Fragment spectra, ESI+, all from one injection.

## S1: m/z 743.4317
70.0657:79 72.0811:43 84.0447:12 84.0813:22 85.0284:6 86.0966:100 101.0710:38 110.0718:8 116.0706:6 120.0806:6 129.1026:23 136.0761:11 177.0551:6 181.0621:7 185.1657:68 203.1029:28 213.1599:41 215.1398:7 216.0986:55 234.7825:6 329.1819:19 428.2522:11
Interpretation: Fragments with one fitting formula: 120.0806 C8H10N+, 116.0706 C5H10NO2+, 101.0710 C4H9N2O+, 86.0966 C5H12N+, 85.0284 C4H5O2+, 84.0813 C5H10N+, 84.0447 C4H6NO+, 72.0811 C4H10N+, 70.0657 C4H8N+. Possible markers: 86.0966 (leucine or isoleucine immonium), 84.0813 (lysine or pipecolate immonium), 70.0657 (proline immonium). It comes off at 2.2 min.

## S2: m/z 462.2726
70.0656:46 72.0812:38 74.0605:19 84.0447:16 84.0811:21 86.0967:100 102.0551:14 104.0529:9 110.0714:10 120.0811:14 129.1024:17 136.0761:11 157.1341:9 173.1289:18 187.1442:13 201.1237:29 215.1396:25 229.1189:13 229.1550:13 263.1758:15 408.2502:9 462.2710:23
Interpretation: Fragments with one fitting formula: 120.0811 C8H10N+, 102.0551 C4H8NO2+, 86.0967 C5H12N+, 84.0811 C5H10N+, 84.0447 C4H6NO+, 74.0605 C3H8NO+, 72.0812 C4H10N+, 70.0656 C4H8N+. Possible markers: 86.0967 (leucine or isoleucine immonium), 84.0811 (lysine or pipecolate immonium), 84.0447 (glutamate or glutamine fragment). It comes off at 2.1 min.

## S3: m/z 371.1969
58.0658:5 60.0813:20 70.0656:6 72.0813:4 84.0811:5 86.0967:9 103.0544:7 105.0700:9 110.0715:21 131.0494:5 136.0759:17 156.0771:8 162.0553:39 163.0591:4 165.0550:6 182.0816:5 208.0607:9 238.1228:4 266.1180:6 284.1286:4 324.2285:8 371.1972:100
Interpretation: Best ion formula, uncertain: C21H27N2O4+. This scan alone may not settle the call. It comes off at 2.1 min.
Assigned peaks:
58.0658 C3H8N+
60.0813 C3H10N+
70.0656 C4H8N+
72.0813 C4H10N+
84.0811 C5H10N+
86.0967 C5H12N+
103.0544 C8H7+
105.0700 C8H9+
131.0494 C9H7O+
136.0759 C8H10NO+
162.0553 C9H8NO2+
165.0550 C9H9O3+
182.0816 C9H12NO3+ loss of C12H15NO
208.0607 C10H10NO4+ loss of C11H17N
238.1228 C16H16NO+ loss of C5H11NO3
266.1180 C17H16NO2+ loss of C4H11NO2
284.1286 C17H18NO3+ loss of C4H9NO
371.1972 precursor
Ranked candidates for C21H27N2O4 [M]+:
C[N+](C)(C)C(Cc1ccc(O)cc1)C(=O)NC(Cc1ccccc1)C(=O)O (in silico) 0.14
not listed 0.86

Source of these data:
Organism: Mus musculus
Mass spectrometer: Q Exactive
Study design: Male C57BL/6N mice were exposed to five days of sleep disruption followed by recovery sleep, and fecal metabolomes were compared with control mice at baseline and at days 2 and 4 of recovery. The study asks whether sleep disruption changes the fecal metabolome and microbiome.
Method: C18 UHPLC, Q Exactive, positive mode
Strain: C57BL/6N
Material: feces
Title: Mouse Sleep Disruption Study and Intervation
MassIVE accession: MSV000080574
